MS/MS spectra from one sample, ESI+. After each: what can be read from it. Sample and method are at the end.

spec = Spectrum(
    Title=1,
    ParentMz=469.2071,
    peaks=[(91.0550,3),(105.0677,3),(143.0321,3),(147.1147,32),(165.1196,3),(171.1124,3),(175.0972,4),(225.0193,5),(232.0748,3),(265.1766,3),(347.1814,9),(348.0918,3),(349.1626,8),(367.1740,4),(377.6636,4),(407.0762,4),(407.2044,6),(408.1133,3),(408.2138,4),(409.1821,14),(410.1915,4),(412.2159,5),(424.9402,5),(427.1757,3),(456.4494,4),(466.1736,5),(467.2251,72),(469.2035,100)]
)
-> Best ion formula, uncertain: C21H34NaO10+. A better scan would help confirm this. Observed at 297 s.

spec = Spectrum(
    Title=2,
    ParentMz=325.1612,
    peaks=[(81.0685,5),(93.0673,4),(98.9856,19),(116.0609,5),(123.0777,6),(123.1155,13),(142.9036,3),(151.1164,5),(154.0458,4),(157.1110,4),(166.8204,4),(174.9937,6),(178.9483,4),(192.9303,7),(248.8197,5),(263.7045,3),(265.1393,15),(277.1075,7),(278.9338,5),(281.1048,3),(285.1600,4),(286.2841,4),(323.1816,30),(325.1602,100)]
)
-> Best ion formula, uncertain: C15H26NaO6+. A better scan would help confirm this. Observed at 298 s.

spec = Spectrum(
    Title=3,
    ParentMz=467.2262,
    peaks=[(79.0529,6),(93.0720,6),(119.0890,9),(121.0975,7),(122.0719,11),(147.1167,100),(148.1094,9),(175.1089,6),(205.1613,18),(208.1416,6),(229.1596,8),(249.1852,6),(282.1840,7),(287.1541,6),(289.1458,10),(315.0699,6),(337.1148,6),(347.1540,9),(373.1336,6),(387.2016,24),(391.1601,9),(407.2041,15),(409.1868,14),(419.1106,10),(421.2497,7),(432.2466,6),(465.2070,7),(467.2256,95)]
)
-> Best ion formula, uncertain: C22H36NaO9+. A better scan would help confirm this. (p = 0.68). Observed at 298 s.
Fragment ions: 122.0719 = C8H10O+• | 147.1167 = C11H15+ | 175.1089 = C10H16NaO+ | 229.1596 = C16H21O+ | 249.1852 = C16H25O2+ | 387.2016 = C19H31O8+ | 407.2041 = C20H32NaO7+ | 467.2256 = C22H36NaO9+ precursor

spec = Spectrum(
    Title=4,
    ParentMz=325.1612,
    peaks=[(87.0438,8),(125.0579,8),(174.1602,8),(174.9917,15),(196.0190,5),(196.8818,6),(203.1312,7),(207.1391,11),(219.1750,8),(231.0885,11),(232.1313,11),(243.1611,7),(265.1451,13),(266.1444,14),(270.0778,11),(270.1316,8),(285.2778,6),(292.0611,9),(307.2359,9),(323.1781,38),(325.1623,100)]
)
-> Best ion formula, uncertain: C15H26NaO6+. A better scan would help confirm this. Observed at 299 s.

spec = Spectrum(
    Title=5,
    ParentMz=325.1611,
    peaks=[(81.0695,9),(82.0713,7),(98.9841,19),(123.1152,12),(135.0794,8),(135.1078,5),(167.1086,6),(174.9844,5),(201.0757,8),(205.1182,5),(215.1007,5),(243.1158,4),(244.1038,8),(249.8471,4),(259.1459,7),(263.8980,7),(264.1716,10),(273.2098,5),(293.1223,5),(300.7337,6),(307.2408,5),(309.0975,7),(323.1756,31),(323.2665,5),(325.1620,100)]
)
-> Best ion formula, uncertain: C15H26NaO6+. A better scan would help confirm this. Observed at 300 s.

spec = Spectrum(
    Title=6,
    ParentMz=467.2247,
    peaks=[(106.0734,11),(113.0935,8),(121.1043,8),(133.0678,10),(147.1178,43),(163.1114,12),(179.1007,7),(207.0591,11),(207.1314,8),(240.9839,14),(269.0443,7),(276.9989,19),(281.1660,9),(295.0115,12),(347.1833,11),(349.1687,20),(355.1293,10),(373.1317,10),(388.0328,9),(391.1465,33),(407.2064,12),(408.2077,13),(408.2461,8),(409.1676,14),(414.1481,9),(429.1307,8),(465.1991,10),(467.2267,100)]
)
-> Best ion formula, uncertain: C22H36NaO9+. A better scan would help confirm this. Observed at 300 s.

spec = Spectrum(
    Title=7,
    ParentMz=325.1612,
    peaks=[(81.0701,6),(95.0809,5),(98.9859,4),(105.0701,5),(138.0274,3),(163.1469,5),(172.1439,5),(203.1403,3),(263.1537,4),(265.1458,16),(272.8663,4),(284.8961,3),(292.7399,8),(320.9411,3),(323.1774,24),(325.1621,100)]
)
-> Best ion formula, uncertain: C15H26NaO6+. A better scan would help confirm this. Observed at 301 s.

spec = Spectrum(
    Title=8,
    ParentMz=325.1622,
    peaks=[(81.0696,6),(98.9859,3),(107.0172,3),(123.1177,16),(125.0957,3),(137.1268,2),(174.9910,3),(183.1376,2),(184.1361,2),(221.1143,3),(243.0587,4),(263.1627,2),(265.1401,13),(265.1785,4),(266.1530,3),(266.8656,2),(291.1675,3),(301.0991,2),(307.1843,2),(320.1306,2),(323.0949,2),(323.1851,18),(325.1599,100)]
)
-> Best ion formula, uncertain: C15H26NaO6+. Observed at 302 s.

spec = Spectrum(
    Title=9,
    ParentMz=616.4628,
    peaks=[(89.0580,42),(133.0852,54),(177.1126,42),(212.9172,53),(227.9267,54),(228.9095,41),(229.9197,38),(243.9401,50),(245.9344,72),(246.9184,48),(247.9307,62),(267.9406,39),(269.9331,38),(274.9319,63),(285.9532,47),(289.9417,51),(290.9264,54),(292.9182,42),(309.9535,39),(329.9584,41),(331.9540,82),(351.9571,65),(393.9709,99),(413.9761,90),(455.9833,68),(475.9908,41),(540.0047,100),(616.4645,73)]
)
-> Best ion formula, uncertain: C30H66NO11+. A better scan would help confirm this. Much of the strong signal is not assigned to this ion. Observed at 302 s.

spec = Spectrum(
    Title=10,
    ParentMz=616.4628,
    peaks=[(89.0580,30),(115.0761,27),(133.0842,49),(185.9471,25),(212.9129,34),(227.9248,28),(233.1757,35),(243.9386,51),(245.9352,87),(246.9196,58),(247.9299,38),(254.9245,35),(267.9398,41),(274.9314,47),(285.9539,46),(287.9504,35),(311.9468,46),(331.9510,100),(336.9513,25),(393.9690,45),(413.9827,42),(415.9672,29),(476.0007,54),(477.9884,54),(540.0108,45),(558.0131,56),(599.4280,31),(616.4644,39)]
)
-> Best ion formula, uncertain: C30H66NO11+. A better scan would help confirm this. Much of the strong signal is not assigned to this ion. Observed at 303 s.

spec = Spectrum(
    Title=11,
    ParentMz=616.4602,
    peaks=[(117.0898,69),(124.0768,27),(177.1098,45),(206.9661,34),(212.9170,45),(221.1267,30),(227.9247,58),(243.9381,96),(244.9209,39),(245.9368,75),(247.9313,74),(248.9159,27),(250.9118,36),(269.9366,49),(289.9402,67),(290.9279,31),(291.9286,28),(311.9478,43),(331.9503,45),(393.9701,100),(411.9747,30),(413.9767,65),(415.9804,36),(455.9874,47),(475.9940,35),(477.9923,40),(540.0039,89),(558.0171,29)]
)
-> Best ion formula, uncertain: C30H66NO11+. A better scan would help confirm this. Much of the strong signal is not assigned to this ion. Observed at 305 s.

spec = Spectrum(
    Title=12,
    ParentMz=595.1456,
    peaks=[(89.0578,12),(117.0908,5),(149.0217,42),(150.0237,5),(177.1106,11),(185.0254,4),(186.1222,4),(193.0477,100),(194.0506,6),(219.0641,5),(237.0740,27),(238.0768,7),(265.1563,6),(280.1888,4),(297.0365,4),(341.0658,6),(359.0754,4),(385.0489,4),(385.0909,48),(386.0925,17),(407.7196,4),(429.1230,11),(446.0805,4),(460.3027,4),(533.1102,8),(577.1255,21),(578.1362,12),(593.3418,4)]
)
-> Composition C30H27O13+; not identified further. A better scan would help confirm this. Observed at 306 s.

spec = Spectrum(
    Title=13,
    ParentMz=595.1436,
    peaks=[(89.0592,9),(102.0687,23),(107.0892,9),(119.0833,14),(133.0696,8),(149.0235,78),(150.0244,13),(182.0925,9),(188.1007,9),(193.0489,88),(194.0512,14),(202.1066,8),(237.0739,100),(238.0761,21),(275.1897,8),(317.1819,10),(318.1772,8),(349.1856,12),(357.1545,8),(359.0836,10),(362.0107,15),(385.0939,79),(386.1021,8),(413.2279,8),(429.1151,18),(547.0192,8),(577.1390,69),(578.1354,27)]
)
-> C30H27O13+; most likely C30H26O13 as [M+H]+. No structure assigned. A better scan would help confirm this. (p = 0.72). Observed at 306 s.
Ranked candidates for C30H26O13 [M+H]+: O=C(O)c1ccc(C(=O)OCCOC(=O)c2ccc(C(=O)OCCOC(=O)c3ccc(C(=O)OCCO)cc3)cc2)cc1, p=0.39 | O=C(O)c1ccc(C(=O)OCCOCCOCCOC(=O)c2ccc(C(=O)OC(=O)c3cccc(C(=O)O)c3)cc2)cc1, p=0.03 | not listed, p=0.58
Fragment ions: 89.0592 = C4H9O2+ | 149.0235 = C8H5O3+ | 193.0489 = C10H9O4+ | 237.0739 = C12H13O5+ | 362.0107 = C12H10O13+• | 429.1151 = C22H21O9+

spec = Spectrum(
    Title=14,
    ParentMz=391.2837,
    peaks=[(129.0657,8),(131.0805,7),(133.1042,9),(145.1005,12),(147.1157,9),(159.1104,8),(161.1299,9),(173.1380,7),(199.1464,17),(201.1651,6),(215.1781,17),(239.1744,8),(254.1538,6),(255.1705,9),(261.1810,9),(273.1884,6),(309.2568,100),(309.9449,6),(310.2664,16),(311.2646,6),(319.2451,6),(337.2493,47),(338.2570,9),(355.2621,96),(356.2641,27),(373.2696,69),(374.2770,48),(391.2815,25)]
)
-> Composition C24H39O4+; not identified further. A better scan would help confirm this. (p = 0.98). Observed at 307 s.
Fragment ions: 145.1005 = C11H13+ | 147.1157 = C11H15+ | 199.1464 = C15H19+ | 215.1781 = C16H23+ | 309.2568 = C23H33+ | 310.2664 = C23H34+• | 355.2621 = C24H35O2+ | 391.2815 = C24H39O4+ precursor

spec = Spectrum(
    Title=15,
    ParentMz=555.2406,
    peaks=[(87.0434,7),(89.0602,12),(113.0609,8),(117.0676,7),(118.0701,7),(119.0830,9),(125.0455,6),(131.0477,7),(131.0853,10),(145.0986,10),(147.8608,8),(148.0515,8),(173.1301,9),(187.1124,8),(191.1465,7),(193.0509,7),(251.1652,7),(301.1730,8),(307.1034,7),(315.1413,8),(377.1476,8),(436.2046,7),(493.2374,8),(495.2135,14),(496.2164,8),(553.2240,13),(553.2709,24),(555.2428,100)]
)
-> Best ion formula, uncertain: C25H40NaO12+. A better scan would help confirm this. Observed at 307 s.

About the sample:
Organism or sample type: Homo sapiens
Instrument: maXis
Study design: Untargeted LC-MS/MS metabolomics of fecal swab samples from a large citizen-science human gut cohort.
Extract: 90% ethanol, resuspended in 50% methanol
Material: feces
Clinical group: healthy
Title: AmericanGut3K dataset
Keywords: Fecal
Repository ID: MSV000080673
